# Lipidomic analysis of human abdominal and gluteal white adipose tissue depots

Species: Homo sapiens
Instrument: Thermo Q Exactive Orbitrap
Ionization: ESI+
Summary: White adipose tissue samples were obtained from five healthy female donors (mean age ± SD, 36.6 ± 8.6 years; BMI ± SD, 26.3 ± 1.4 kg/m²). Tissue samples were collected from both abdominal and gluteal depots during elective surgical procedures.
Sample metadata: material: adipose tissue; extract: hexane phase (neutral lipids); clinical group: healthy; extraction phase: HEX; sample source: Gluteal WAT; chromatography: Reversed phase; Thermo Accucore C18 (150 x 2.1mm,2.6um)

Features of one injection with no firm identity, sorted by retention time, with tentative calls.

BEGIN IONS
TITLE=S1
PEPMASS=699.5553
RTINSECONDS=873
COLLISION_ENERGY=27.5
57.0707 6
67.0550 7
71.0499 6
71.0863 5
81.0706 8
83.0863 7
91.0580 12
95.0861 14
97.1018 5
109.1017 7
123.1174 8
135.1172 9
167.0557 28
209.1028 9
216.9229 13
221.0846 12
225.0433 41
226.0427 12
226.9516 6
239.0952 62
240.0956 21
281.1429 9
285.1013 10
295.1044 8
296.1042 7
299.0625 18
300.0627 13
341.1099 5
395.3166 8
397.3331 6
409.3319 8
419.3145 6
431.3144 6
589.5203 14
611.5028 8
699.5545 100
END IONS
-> Ion formula probably C42H76NaO6+. The spectrum may be mixed.

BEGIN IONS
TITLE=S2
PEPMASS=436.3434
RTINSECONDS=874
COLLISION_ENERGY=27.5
52.9948 3
55.0048 3
57.0707 18 C4H9+
61.9198 3
71.0863 46 C5H11+
80.9485 5
89.0604 10
96.9224 24
96.9645 12
106.9512 6
107.8788 4
113.1331 7 C8H17+
123.8716 3
133.0863 5
149.0237 100 C8H5O3+
160.9233 4
164.9208 38
167.0342 36 C8H7O4+
191.0706 24 C11H11O3+
209.0816 24 C11H13O4+
232.8975 8
232.9084 60
300.8961 7
356.6767 4
376.2752 4
END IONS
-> Tentatively Diisononyl phthalate, CC(C)CCCCCCOC(=O)c1ccccc1C(=O)OCCCCCCC(C)C or a related isomer (C26H42O4, [M+NH4]+). Estimated probability 0.67.
Structure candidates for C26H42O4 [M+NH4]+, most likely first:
- Diisononyl phthalate, CC(C)CCCCCCOC(=O)c1ccccc1C(=O)OCCCCCCC(C)C: 0.27
- 3-O-pentadecyl 1-O-propyl benzene-1,3-dicarboxylate, CCCCCCCCCCCCCCCOC(=O)c1cccc(C(=O)OCCC)c1: 0.03
- Dinonyl phthalate, CCCCCCCCCOC(=O)c1ccccc1C(=O)OCCCCCCCCC: 0.03
- Octyl decyl phthalate, CCCCCCCCCCOC(=O)c1ccccc1C(=O)OCCCCCCCC: 0.03
- none of these: 0.64

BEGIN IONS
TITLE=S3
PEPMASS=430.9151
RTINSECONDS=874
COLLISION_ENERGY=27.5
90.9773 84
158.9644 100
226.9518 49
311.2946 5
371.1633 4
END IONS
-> Likely salt cluster ion: C6H6O12Na7+. Estimated probability 0.84.

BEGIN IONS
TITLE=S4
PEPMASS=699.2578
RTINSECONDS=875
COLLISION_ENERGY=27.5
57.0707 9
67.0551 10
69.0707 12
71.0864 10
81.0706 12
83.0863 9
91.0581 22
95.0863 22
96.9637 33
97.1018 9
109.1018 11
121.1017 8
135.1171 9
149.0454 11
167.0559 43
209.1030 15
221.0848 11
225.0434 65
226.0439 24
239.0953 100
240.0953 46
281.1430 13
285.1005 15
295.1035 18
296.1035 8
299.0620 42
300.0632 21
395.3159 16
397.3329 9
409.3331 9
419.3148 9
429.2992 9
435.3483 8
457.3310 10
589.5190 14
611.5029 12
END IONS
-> Small ions: 149.0454 C5H9O5+, 109.1018 C8H13+, 97.1018 C7H13+, 95.0863 C7H11+, 83.0863 C6H11+, 81.0706 C6H9+, 71.0864 C5H11+, 69.0707 C5H9+, 67.0551 C5H7+, 57.0707 C4H9+. The spectrum may be mixed.

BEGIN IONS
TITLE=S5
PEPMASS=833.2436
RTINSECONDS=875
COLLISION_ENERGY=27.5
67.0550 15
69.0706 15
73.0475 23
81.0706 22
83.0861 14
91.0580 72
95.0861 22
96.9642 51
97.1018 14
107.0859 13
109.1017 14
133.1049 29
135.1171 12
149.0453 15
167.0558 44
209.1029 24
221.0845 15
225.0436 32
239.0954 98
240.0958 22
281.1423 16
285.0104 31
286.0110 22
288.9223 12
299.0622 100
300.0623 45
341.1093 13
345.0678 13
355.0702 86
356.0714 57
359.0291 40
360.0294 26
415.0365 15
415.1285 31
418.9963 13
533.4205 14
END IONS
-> Small ions: 149.0453 C5H9O5+, 109.1017 C8H13+, 107.0859 C8H11+, 97.1018 C7H13+, 95.0861 C7H11+, 83.0861 C6H11+, 81.0706 C6H9+, 69.0706 C5H9+, 67.0550 C5H7+.

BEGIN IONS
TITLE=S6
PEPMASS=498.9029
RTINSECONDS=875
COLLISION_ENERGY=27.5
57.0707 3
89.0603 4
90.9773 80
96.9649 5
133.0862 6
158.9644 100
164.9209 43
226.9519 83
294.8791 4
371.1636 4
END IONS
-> Likely inorganic or metal-containing ion. Estimated probability 0.80.

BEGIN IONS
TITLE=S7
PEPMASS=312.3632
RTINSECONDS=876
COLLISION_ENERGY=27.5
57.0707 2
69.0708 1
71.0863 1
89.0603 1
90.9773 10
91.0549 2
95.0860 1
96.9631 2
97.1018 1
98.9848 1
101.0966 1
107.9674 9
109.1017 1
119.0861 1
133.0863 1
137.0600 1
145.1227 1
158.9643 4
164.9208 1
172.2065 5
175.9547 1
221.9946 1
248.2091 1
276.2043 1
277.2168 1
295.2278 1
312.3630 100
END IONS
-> Small ions: 172.2065 C11H26N+, 109.1017 C8H13+, 101.0966 C6H13O+, 97.1018 C7H13+, 95.0860 C7H11+, 91.0549 C7H7+, 89.0603 C4H9O2+, 71.0863 C5H11+, 69.0708 C5H9+, 57.0707 C4H9+. Possible markers: 91.0549 (benzyl or tropylium). The spectrum may be mixed.

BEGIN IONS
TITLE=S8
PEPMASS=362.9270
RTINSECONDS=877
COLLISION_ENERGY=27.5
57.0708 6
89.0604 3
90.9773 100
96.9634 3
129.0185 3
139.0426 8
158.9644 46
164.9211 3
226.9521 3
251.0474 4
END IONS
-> Likely salt cluster ion: C5H5O10Na6+. Estimated probability 0.94.

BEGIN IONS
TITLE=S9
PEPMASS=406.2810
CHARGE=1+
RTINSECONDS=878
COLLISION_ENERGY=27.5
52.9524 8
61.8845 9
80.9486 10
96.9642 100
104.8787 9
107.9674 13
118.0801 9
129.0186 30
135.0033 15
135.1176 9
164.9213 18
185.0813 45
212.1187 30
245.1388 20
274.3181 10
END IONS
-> Likely formula C20H36O7 ([M+NH4]+, ion C20H40NO7+). Much of the strong signal is not assigned to this ion.

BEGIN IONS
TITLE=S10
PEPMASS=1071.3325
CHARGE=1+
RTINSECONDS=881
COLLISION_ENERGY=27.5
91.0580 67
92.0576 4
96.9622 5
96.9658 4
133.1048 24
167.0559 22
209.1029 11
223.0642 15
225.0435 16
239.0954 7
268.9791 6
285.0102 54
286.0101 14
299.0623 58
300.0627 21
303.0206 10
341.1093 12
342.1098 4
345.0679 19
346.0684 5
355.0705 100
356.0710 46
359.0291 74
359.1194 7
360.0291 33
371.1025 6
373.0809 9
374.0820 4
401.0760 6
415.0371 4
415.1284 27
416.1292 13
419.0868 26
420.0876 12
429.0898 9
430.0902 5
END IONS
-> Likely siloxane background ion. Estimated probability 0.95.

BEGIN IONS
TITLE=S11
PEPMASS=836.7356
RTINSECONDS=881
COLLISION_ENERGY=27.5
67.0550 12 C5H7+
69.0707 14 C5H9+
71.0863 12 C5H11+
81.0705 27 C6H9+
83.0862 18 C6H11+
85.1018 8 C6H13+
93.0706 4 C7H9+
95.0861 29 C7H11+
97.1017 18 C7H13+
107.0860 6 C8H11+
109.1017 22 C8H13+
111.1174 8 C8H15+
121.1016 21
123.1173 12
135.1172 21
137.1326 8 C10H17+
149.1328 6
153.1277 3
163.1485 3
219.2111 7 C16H27+
237.2217 17 C16H29O+
265.2531 4 C18H33O+
311.2583 8
339.2895 4
519.4417 16 C33H59O4+
521.4577 17 C33H61O4+
537.4890 3
547.4733 100 C35H63O4+
549.4874 6
573.4892 7
575.5048 10 C37H67O4+
601.5195 5
END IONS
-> Likely formula C51H94O7 ([M+NH4]+, ion C51H98NO7+). Estimated probability 0.80.

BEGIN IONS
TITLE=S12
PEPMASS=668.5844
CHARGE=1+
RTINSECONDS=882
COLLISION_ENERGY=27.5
57.0707 32 C4H9+
67.0550 22 C5H7+
69.0706 27 C5H9+
71.0499 53 C4H7O+
71.0863 29 C5H11+
81.0706 37 C6H9+
83.0862 31 C6H11+
85.1018 21 C6H13+
89.0604 29
95.0861 54 C7H11+
96.9638 6
97.1017 29 C7H13+
107.0861 9 C8H11+
109.1017 40 C8H13+
111.1173 18 C8H15+
121.1016 19
123.1172 21
135.1171 23
137.1328 14 C10H17+
149.1331 8
151.1483 6 C11H19+
163.1485 6 C12H19+
225.2218 7 C15H29O+
247.2425 8 C18H31+
251.2373 9 C17H31O+
265.2528 20
339.2900 12 C21H39O3+
369.3006 71 C22H41O4+
369.3358 11
381.3004 6 C23H41O4+
383.3162 33 C23H43O4+
395.3164 57 C24H43O4+
397.3320 7 C24H45O4+
409.3320 100 C25H45O4+
563.5042 68 C36H67O4+
633.5772 6
END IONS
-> Likely formula C40H74O6 ([M+NH4]+, ion C40H78NO6+). Estimated probability 0.86.

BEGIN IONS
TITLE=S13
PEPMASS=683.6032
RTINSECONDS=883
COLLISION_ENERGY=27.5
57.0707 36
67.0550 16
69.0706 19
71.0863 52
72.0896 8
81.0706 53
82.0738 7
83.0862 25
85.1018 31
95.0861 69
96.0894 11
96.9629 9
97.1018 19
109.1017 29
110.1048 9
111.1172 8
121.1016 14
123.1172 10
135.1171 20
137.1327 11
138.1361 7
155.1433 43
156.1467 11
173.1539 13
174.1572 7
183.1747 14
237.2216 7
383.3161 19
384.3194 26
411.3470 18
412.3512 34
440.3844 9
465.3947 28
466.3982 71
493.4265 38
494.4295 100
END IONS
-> Ion formula C41H80NO6+; adduct and structure open. What was isolated is the M+1 isotope of that ion. Estimated probability 0.98.

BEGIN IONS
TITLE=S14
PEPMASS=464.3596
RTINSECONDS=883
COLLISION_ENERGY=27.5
57.0707 12 C4H9+
59.0500 5 C3H7O+
65.9173 26
69.0706 9 C5H9+
71.0862 10 C5H11+
74.0972 9
83.0863 13 C6H11+
89.0604 46
90.9772 7
93.0704 4 C7H9+
95.0861 20 C7H11+
96.9619 4
96.9653 7
97.1019 4 C7H13+
106.9510 6
107.0707 5 C4H11O3+
107.0860 18 C8H11+
107.9673 13
109.1018 15 C8H13+
121.1015 22
123.9411 11
125.0964 4 C8H13O+
133.0863 46
135.0034 6
135.1171 100
149.1176 9
149.1329 13
151.0968 15 C6H15O4+
153.1278 12 C10H17O+
158.9645 6
171.1382 6 C10H19O2+
177.1124 10
191.1797 25 C14H23+
195.1231 29 C8H19O5+
209.1898 4
239.1492 31 C10H23O6+
END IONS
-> Ion formula probably C24H50NO7+. This spectrum alone may not be enough to confirm it. Estimated probability 0.81.
Structure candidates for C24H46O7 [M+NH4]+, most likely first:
- Tetraethylene glycol di(2-ethylhexanoate), CCCCC(CC)C(=O)OCCOCCOCCOCCOC(=O)C(CC)CCCC: 0.48
- 2-[2-[2-(2-octanoyloxyethoxy)ethoxy]ethoxy]ethyl octanoate, CCCCCCCC(=O)OCCOCCOCCOCCOC(=O)CCCCCCC: 0.03
- none of these: 0.49

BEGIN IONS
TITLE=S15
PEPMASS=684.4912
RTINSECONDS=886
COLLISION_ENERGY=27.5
57.0707 30 C4H9+
67.0551 14 C5H7+
69.0706 20 C5H9+
71.0863 34 C5H11+
81.0706 45 C6H9+
82.0739 11
83.0862 40 C6H11+
85.1018 31 C6H13+
89.0603 57 C4H9O2+
91.0579 20
93.0705 11 C7H9+
95.0861 57 C7H11+
96.0895 14
97.1018 18 C7H13+
107.0860 21 C8H11+
109.1016 33 C8H13+
121.1016 33
123.1171 12
133.0862 54 C6H13O3+
135.1171 100
149.1328 13
155.1433 26 C10H19O+
156.1467 11
173.1540 11 C10H21O2+
177.1124 17 C8H17O4+
191.1797 15 C14H23+
239.0956 17 C15H13NO2+•
355.0694 14
359.0287 38
384.3195 25
385.3228 18
412.3509 13
466.3989 25
467.4011 34
494.4298 42
495.4326 72
END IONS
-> Ion formula probably C34H70NO12+. This spectrum alone may not be enough to confirm it. Estimated probability 0.71. The spectrum may be mixed.

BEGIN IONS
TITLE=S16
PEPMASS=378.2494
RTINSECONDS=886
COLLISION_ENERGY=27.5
57.0707 5 C4H9+ from *CCCC
71.0862 5 C5H11+
73.0655 4 C4H9O+ from *OCCCC
89.0602 8 C4H9O2+
96.9630 8
106.9512 5
115.9678 3
125.0961 4
129.0186 86 C5H5O4+
133.0862 3
149.8153 3
151.0967 3
157.0134 6 C6H5O5+
164.9207 9
174.0143 3
185.0812 100 C9H13O4+
203.0917 5 C9H15O5+
224.8764 7
225.1064 3
245.1391 14 C12H21O5+ from *C(O)(CC(=O)OCCCC)C(=O)OCCCC
259.1540 6
263.8070 3
293.8998 4
343.1763 3
END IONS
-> Likely Tributyl citrate, CCCCOC(=O)CC(O)(CC(=O)OCCCC)C(=O)OCCCC (C18H32O7, [M+NH4]+). Estimated probability 0.71.
Structure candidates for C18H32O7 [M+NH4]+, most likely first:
- Tributyl citrate, CCCCOC(=O)CC(O)(CC(=O)OCCCC)C(=O)OCCCC: 0.71
- tris(2-methylpropyl) 2-hydroxypropane-1,2,3-tricarboxylate, CC(C)COC(=O)CC(O)(CC(=O)OCC(C)C)C(=O)OCC(C)C: 0.05
- dibutyl 2-(1-butylperoxyethenyl)-2-hydroxybutanedioate, C=C(OOCCCC)C(O)(CC(=O)OCCCC)C(=O)OCCCC: 0.03
- none of these: 0.21
